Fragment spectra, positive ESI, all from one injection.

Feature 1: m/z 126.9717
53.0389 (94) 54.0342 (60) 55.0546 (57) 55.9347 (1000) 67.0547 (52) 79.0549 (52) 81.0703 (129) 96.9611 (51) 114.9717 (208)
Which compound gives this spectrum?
Likely inorganic or metal-containing ion. Eluted at 54 s.

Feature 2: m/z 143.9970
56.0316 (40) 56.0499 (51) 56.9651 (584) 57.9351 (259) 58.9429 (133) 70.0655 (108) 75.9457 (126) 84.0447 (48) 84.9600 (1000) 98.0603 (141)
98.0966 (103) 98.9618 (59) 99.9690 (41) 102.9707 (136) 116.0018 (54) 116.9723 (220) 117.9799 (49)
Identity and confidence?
Not annotated. Eluted at 58 s.

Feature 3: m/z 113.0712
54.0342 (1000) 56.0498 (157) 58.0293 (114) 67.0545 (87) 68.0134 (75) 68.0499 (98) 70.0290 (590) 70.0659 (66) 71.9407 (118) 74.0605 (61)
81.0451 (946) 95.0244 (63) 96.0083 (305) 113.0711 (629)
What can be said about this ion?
C5H9N2O+; most likely C5H8N2O as [M+H]+. No structure assigned. A better scan would help confirm this. Eluted at 55 s.
Assigned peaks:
- 54.0342 = C3H4N+ (C2H5NO lost)
- 56.0498 = C3H6N+ (C2H3NO lost)
- 58.0293 = C2H4NO+ (C3H5N lost)
- 68.0134 = C3H2NO+ (C2H7N lost)
- 68.0499 = C4H6N+ (CH3NO lost)
- 70.0290 = C3H4NO+ (C2H5N lost)
- 70.0659 = C4H8N+ (HNCO lost)
- 74.0605 = C3H8NO+ (C2HN lost)
- 81.0451 = C4H5N2+ (CH4O lost)
- 113.0711 = precursor

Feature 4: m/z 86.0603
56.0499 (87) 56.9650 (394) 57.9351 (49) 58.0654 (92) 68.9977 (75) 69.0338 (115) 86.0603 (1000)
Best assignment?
Ion formula C4H8NO+; adduct and structure open. A better scan would help confirm this. Eluted at 59 s.

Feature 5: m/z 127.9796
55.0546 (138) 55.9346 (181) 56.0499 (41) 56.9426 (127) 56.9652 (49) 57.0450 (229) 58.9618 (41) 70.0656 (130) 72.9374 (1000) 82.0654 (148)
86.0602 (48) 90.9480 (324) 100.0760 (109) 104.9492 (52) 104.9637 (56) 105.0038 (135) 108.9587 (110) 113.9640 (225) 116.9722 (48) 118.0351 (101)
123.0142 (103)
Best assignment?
Likely inorganic or metal-containing ion. Eluted at 57 s.

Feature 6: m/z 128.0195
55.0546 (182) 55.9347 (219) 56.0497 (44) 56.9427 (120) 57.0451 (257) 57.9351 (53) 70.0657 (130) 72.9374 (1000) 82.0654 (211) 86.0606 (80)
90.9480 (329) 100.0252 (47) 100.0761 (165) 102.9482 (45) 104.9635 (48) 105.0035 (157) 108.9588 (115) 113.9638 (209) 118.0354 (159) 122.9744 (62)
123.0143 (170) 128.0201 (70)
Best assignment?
Small ions: 57.0451 C2H5N2+. Eluted at 58 s.

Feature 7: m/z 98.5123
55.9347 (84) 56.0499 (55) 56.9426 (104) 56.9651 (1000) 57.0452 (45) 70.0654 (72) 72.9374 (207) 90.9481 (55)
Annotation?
Unassigned. Eluted at 58 s.

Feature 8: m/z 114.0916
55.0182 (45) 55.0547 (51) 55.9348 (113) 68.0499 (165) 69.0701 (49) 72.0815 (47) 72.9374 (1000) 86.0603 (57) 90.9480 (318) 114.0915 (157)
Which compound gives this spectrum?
C6H12NO+; most likely C6H11NO as [M+H]+. No structure assigned. Some main peaks are unassigned, so the spectrum may be mixed. Eluted at 56 s.

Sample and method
Mass spectrometer: Orbitrap Fusion Lumos
Preparation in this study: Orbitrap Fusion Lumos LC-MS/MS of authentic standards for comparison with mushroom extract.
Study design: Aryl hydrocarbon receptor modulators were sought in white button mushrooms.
Sample metadata: material: 2-mercaptobenzothiazole; run type: standard
Data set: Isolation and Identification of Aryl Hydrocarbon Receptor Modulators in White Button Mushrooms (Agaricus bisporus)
